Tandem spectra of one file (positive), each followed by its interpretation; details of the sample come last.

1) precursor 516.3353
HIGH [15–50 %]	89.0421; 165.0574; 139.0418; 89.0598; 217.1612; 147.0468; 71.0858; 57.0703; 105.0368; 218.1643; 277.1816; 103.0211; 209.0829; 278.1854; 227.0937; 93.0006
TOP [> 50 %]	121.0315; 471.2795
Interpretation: Neutral losses: C2H7N to 471.2795. Low-mass fragments fit 89.0598 C4H9O2+, 71.0858 C5H11+, 57.0703 C4H9+. Commonly read as 89.0598 (polyethylene glycol unit), though other structures fit. No confident formula. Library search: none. Retention 1068 s.

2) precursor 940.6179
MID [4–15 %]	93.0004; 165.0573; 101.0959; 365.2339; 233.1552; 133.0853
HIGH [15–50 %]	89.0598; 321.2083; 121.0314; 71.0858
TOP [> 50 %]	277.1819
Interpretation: Ion formula probably C44H94NO17S+. Retention 1101 s.
Assigned peaks: 71.0858: C5H11+ | 89.0598: C4H9O2+ | 93.0004: C2H5O2S+ | 101.0959: C6H13O+ | 121.0314: C4H9O2S+ | 133.0853: C6H13O3+ | 165.0573: C6H13O3S+ | 321.2083: C16H33O4S+ | 365.2339: C18H37O5S+

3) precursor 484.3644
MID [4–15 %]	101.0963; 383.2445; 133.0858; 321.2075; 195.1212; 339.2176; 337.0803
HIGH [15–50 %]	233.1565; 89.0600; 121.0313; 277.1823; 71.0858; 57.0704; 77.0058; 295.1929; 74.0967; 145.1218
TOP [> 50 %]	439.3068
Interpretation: Neutral losses: C2H7N to 439.3068. Low-mass fragments fit 145.1218 C8H17O2+, 133.0858 C6H13O3+, 101.0963 C6H13O+, 89.0600 C4H9O2+, 74.0967 C4H12N+, 71.0858 C5H11+, 57.0704 C4H9+. Commonly read as 89.0600 (polyethylene glycol unit), though other structures fit. No confident formula. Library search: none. Retention 1087 s.

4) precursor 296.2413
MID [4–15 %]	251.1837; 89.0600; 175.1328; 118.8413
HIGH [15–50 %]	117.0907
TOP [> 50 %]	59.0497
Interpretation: C14H34NO5+; most likely C14H30O5 as [M+NH4]+. No structure assigned. Retention 1113 s.
Candidates for C14H30O5 [M+NH4]+, with the chance of each: CCOCC(C)OCC(C)OCC(C)OCC(C)O 0.27 | 2-[2-[2-(2-ethoxypropoxy)propoxy]propoxy]propan-1-ol, CCOC(C)COC(C)COC(C)COC(C)CO 0.08 | CCOCCCOCCCOCCCOCCCO (in silico) 0.03 | other 0.62
Assigned peaks: 59.0497: C3H7O+ | 89.0600: C4H9O2+ | 117.0907: C6H13O2+

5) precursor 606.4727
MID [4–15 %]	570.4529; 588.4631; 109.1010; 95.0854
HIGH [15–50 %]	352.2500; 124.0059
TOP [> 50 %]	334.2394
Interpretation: C33H68NO6S+; most likely C33H67NO6S as [M+H]+. No structure assigned. Likely class: Fatty Acyls. Retention 1070 s.
Candidates for C33H67NO6S [M+H]+, with the chance of each: CC(C)CCCCCCCCCCCC(O)C(=O)NC(CS(=O)(=O)O)C(O)CCCCCCCCCCCC(C)C (in silico) 0.07 | CCCCCCCCCCCCCCC(O)C(=O)NC(CS(=O)(=O)O)C(O)CCCCCCCCCCCCCC 0.04 | other 0.89
Assigned peaks: 95.0854: C7H11+ | 109.1010: C8H13+ | 124.0059: C2H6NO3S+ | 334.2394: C17H36NO3S+ | 352.2500: C17H38NO4S+ | 570.4529: C33H64NO4S+ loss of 2 H2O | 588.4631: C33H66NO5S+ loss of H2O

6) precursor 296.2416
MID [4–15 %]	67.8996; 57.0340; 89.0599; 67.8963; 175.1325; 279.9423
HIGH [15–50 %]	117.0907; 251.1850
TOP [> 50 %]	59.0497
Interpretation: C14H34NO5+; most likely C14H30O5 as [M+NH4]+. No structure assigned. Retention 1070 s.
Candidates for C14H30O5 [M+NH4]+, with the chance of each: CCOCC(C)OCC(C)OCC(C)OCC(C)O 0.27 | 2-[2-[2-(2-ethoxypropoxy)propoxy]propoxy]propan-1-ol, CCOC(C)COC(C)COC(C)COC(C)CO 0.08 | CCOCCCOCCCOCCCOCCCO (in silico) 0.03 | other 0.62
Assigned peaks: 57.0340: C3H5O+ | 59.0497: C3H7O+ | 89.0599: C4H9O2+ | 117.0907: C6H13O2+ | 251.1850: C12H27O5+ loss of C2H7N

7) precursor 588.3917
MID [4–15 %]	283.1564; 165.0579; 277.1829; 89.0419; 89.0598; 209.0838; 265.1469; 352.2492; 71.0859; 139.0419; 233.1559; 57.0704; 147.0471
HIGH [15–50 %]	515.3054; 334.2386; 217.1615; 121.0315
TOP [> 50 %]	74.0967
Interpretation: Ion formula probably C27H58NO12+. This spectrum alone may not be enough to confirm it. Retention 1067 s.
Assigned peaks: 57.0704: C4H9+ | 71.0859: C5H11+ | 89.0598: C4H9O2+ | 165.0579: C12H7N+• | 277.1829: C20H23N+• | 283.1564: C18H21NO2+• | 515.3054: C23H47O12+ loss of C4H11N

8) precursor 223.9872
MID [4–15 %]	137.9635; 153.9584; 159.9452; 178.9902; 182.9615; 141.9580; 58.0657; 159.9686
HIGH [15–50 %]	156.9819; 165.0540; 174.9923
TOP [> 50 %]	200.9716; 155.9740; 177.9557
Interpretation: Likely inorganic or metal-containing ion. Retention 1100 s.

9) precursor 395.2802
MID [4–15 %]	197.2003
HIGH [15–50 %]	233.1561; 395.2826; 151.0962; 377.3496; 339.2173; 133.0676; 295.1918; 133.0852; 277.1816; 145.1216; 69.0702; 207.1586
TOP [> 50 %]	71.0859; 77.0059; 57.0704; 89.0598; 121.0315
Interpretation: Low-mass fragments fit 89.0598 C4H9O2+, 71.0859 C5H11+, 69.0702 C5H9+, 57.0704 C4H9+. Commonly read as 89.0598 (polyethylene glycol unit), though other structures fit. Formula candidates: C20H43O5S+ 0.15. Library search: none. Retention 1097 s.

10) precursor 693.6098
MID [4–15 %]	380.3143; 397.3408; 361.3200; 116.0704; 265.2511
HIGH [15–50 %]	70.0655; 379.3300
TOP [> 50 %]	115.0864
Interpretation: C42H81N2O5+; most likely C42H80N2O5 as [M+H]+. No structure assigned. Likely class: Carboxylic acids and derivatives. Retention 1111 s.
Candidates for C42H80N2O5 [M+H]+, with the chance of each: CCCCCCCCCCCCCCCC(CC(=O)NC(CCCN)C(=O)O)OC(=O)CCCCCCCCCC1CC1CCCCCC 0.24 | CCCCCCCCCC=CCCCCCCCC(=O)OC(CCCCCCCCC)CCCCCCCC(=O)NC(CCCN)C(=O)O 0.03 | CCCCCCCCC=CCCCCCCCCC(=O)OC(CCCCCCCCCCCCCCC)CC(=O)NC(CCCN)C(=O)O (in silico) 0.03 | other 0.70
Assigned peaks: 70.0655: C4H8N+ | 115.0864: C5H11N2O+ | 116.0704: C5H10NO2+ | 265.2511: C18H33O+ | 361.3200: C23H41N2O+ | 379.3300: C23H43N2O2+ | 380.3143: C23H42NO3+ | 397.3408: C23H45N2O3+

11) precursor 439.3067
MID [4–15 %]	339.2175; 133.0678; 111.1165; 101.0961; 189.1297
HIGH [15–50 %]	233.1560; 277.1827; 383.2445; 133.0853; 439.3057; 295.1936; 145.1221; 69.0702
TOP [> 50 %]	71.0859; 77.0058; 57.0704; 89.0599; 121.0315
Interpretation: C22H47O6S+; most likely C22H46O6S as [M+H]+. No structure assigned. Retention 1087 s.
Candidates for C22H46O6S [M+H]+, with the chance of each: CCCCCCCCS(=O)CCOCCOCCOCCOCCOCCCC (in silico) 0.15 | other 0.85
Assigned peaks: 57.0704: C4H9+ | 69.0702: C5H9+ | 71.0859: C5H11+ | 77.0058: C2H5OS+ | 101.0961: C6H13O+ | 111.1165: C8H15+ | 121.0315: C4H9O2S+ | 133.0678: C6H13OS+ | 145.1221: C8H17O2+ | 189.1297: C10H21OS+ | 233.1560: C12H25O2S+ | 277.1827: C14H29O3S+ | 295.1936: C14H31O4S+ | 383.2445: C18H39O6S+ loss of C4H8 | 439.3057: C22H47O6S+ precursor

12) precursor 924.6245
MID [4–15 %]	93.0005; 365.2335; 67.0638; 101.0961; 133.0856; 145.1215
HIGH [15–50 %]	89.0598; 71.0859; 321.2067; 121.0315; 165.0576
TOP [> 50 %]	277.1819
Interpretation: Low-mass fragments fit 133.0856 C6H13O3+, 101.0961 C6H13O+, 89.0598 C4H9O2+, 71.0859 C5H11+. Commonly read as 89.0598 (polyethylene glycol unit), though other structures fit. No confident formula. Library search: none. Retention 1107 s.

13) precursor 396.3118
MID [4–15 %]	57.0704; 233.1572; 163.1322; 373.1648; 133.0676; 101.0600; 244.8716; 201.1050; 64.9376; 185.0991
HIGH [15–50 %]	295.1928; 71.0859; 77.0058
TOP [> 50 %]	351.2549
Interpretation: Neutral losses: C2H7N to 351.2549. Low-mass fragments fit 163.1322 C8H19O3+, 101.0600 C5H9O2+, 71.0859 C5H11+, 57.0704 C4H9+. No confident formula. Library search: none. Retention 1113 s.

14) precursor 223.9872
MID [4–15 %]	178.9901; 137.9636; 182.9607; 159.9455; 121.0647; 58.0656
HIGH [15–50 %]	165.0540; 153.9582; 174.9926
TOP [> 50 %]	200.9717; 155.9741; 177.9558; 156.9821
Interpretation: Likely inorganic or metal-containing ion. Retention 1080 s.

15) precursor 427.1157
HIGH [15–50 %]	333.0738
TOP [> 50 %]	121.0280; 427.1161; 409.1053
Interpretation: Ion formula probably C26H19O6+. Retention 1081 s.
Assigned peaks: 121.0280: C7H5O2+ | 409.1053: C26H17O5+ loss of H2O | 427.1161: C26H19O6+ precursor

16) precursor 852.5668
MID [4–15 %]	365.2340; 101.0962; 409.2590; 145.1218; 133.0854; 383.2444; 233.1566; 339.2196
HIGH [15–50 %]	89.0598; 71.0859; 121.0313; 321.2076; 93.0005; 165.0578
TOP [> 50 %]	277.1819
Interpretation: Low-mass fragments fit 145.1218 C8H17O2+, 133.0854 C6H13O3+, 101.0962 C6H13O+, 89.0598 C4H9O2+, 71.0859 C5H11+. Commonly read as 89.0598 (polyethylene glycol unit), though other structures fit. No confident formula. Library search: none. Retention 1110 s.

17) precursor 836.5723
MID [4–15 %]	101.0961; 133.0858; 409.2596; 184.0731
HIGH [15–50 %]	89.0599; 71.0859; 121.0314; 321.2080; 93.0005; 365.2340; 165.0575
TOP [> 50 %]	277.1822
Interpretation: Low-mass fragments fit 133.0858 C6H13O3+, 101.0961 C6H13O+, 89.0599 C4H9O2+, 71.0859 C5H11+. Commonly read as 89.0599 (polyethylene glycol unit), though other structures fit. No confident formula. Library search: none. Retention 1117 s.

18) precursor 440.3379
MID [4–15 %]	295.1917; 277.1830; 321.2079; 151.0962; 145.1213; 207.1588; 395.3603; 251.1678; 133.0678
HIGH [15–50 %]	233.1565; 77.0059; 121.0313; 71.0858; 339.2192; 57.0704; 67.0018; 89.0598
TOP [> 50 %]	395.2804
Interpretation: Neutral losses: C2H7N to 395.2804. Low-mass fragments fit 151.0962 C6H15O4+, 89.0598 C4H9O2+, 71.0858 C5H11+, 57.0704 C4H9+. Commonly read as 89.0598 (polyethylene glycol unit), though other structures fit. No confident formula. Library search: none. Retention 1097 s.

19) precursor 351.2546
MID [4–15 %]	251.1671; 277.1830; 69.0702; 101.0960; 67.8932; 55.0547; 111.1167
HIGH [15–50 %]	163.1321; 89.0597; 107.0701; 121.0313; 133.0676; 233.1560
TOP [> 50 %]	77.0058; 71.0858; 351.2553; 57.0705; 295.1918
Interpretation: Ion formula probably C18H39O4S+. Retention 1111 s.
Assigned peaks: 55.0547: C4H7+ | 57.0705: C4H9+ | 69.0702: C5H9+ | 71.0858: C5H11+ | 77.0058: C2H5OS+ | 101.0960: C6H13O+ | 107.0701: C4H11O3+ | 111.1167: C8H15+ | 121.0313: C4H9O2S+ | 133.0676: C6H13OS+ | 163.1321: C8H19O3+ | 233.1560: C12H25O2S+ | 251.1671: C12H27O3S+ | 277.1830: C14H29O3S+ loss of C4H10O | 351.2553: C18H39O4S+ precursor

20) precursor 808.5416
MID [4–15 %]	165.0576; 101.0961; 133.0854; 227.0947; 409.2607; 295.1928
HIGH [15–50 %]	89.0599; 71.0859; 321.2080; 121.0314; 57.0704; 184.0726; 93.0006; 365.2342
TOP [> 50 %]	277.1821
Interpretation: Low-mass fragments fit 101.0961 C6H13O+, 89.0599 C4H9O2+, 71.0859 C5H11+, 57.0704 C4H9+. Commonly read as 89.0599 (polyethylene glycol unit), though other structures fit. No confident formula. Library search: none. Retention 1117 s.

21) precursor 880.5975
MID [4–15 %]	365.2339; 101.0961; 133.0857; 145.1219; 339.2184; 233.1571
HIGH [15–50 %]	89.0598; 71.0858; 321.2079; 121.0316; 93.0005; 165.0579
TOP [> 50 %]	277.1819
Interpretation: Low-mass fragments fit 145.1219 C8H17O2+, 133.0857 C6H13O3+, 101.0961 C6H13O+, 89.0598 C4H9O2+, 71.0858 C5H11+. Commonly read as 89.0598 (polyethylene glycol unit), though other structures fit. No confident formula. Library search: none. Retention 1112 s.

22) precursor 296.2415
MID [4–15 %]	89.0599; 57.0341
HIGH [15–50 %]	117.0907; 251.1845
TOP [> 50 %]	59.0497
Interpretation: C14H34NO5+; most likely C14H30O5 as [M+NH4]+. No structure assigned. Retention 1091 s.
Candidates for C14H30O5 [M+NH4]+, with the chance of each: CCOCC(C)OCC(C)OCC(C)OCC(C)O 0.27 | 2-[2-[2-(2-ethoxypropoxy)propoxy]propoxy]propan-1-ol, CCOC(C)COC(C)COC(C)COC(C)CO 0.08 | CCOCCCOCCCOCCCOCCCO (in silico) 0.03 | other 0.62
Assigned peaks: 57.0341: C3H5O+ | 59.0497: C3H7O+ | 89.0599: C4H9O2+ | 117.0907: C6H13O2+ | 251.1845: C12H27O5+ loss of C2H7N

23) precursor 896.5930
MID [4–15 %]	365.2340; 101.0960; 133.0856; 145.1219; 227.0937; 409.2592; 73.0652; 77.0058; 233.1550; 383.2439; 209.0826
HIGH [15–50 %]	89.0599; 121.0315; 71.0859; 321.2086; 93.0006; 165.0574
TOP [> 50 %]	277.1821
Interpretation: Low-mass fragments fit 145.1219 C8H17O2+, 133.0856 C6H13O3+, 101.0960 C6H13O+, 89.0599 C4H9O2+, 73.0652 C4H9O+, 71.0859 C5H11+. Commonly read as 89.0599 (polyethylene glycol unit), though other structures fit. No confident formula. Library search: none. Retention 1106 s.

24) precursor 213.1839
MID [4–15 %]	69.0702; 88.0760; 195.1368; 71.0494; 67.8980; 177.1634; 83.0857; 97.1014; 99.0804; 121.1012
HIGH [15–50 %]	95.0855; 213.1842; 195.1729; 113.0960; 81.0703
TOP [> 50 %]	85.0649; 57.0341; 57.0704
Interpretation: C13H25O2+; most likely C13H24O2 as [M+H]+. No structure assigned. Retention 1105 s.
Candidates for C13H24O2 [M+H]+, with the chance of each: CCCCC(=O)CCCCCCC(C)=O (in silico) 0.07 | other 0.93
Assigned peaks: 57.0341: C3H5O+ | 57.0704: C4H9+ | 69.0702: C5H9+ | 71.0494: C4H7O+ | 81.0703: C6H9+ | 83.0857: C6H11+ | 85.0649: C5H9O+ | 95.0855: C7H11+ | 97.1014: C7H13+ | 99.0804: C6H11O+ | 113.0960: C7H13O+ | 177.1634: C13H21+ loss of 2 H2O | 213.1842: C13H25O2+ precursor

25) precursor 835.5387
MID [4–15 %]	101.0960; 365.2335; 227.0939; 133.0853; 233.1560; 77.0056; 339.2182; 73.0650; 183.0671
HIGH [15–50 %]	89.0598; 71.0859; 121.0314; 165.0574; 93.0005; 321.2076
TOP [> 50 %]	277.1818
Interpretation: Low-mass fragments fit 101.0960 C6H13O+, 89.0598 C4H9O2+, 73.0650 C4H9O+, 71.0859 C5H11+. Commonly read as 89.0598 (polyethylene glycol unit), though other structures fit. No confident formula. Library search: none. Retention 1112 s.

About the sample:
Species: Erythrobacter vulgaris
Mass spectrometer: Q Exactive Plus
Preparation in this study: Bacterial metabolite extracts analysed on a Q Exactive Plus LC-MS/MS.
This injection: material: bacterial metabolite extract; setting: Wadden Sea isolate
Title: microbeMASST submission MPI Bremen
